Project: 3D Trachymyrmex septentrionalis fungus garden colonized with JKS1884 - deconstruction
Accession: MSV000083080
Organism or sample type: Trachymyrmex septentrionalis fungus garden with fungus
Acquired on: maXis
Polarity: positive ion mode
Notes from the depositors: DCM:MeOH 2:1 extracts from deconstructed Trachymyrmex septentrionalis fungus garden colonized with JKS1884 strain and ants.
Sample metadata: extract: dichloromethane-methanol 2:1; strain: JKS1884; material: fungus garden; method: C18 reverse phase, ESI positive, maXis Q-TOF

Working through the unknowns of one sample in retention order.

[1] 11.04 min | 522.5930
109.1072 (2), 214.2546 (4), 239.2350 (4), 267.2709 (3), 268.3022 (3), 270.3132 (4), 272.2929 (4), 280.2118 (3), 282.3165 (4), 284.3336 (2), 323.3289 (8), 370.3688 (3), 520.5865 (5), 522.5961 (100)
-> Tentative composition C36H76N+. This scan alone may not settle the call.

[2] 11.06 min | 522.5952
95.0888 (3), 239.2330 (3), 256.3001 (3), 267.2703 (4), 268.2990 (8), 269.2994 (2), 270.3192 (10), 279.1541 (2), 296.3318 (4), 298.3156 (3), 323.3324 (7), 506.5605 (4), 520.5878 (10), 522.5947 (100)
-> Tentative composition C36H76N+.

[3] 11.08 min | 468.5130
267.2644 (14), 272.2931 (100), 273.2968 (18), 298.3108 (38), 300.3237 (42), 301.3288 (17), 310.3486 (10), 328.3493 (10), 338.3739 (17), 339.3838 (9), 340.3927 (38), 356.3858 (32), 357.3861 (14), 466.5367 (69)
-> Tentative composition C31H66NO+. This scan alone may not settle the call.

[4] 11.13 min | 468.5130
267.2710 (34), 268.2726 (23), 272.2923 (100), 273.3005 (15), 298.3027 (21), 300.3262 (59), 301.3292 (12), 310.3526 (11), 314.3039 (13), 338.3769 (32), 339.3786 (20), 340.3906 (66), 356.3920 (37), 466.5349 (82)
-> Tentative composition C31H66NO+. This scan alone may not settle the call.

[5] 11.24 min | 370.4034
142.1627 (8), 198.2169 (8), 212.2366 (8, C14H30N+ (loss of C10H22O)), 226.2494 (8), 240.2705 (6), 254.2801 (9), 268.3133 (11), 282.3156 (100, C19H40N+ (loss of C5H12O)), 283.3196 (21), 284.3239 (14), 300.3264 (85, C19H42NO+ (loss of C5H10)), 301.3275 (16), 368.4240 (22), 370.3996 (20)
-> Tentative composition C24H52NO+. This scan alone may not settle the call.

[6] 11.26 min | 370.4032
114.1277 (4), 170.1883 (3), 184.2087 (3), 212.2378 (5, C14H30N+ (loss of C10H22O)), 226.2492 (3), 254.2858 (3), 268.2984 (8), 282.3157 (100, C19H40N+ (loss of C5H12O)), 283.3197 (25), 284.3281 (10), 300.3252 (50, C19H42NO+ (loss of C5H10)), 301.3275 (9), 368.4308 (4), 370.4037 (11, precursor)
-> Tentative composition C24H52NO+. This scan alone may not settle the call.

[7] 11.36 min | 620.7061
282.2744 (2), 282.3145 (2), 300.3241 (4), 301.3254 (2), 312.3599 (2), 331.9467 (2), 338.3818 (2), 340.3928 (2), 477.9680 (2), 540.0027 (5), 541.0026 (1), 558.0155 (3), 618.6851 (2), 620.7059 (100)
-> Reads as inorganic or metal-containing ion. This scan alone may not settle the call.

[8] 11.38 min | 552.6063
267.2677 (14, C18H35O+), 282.3137 (7), 284.3324 (4, C19H42N+), 296.3299 (37, C20H42N+), 297.3320 (7), 300.3223 (13), 312.3624 (3), 338.3806 (7), 340.3885 (6), 356.3885 (100, C23H50NO+ (loss of C14H28)), 357.3896 (30), 358.3934 (3), 550.6187 (72), 552.6074 (71, precursor)
-> Tentative composition C37H78NO+.
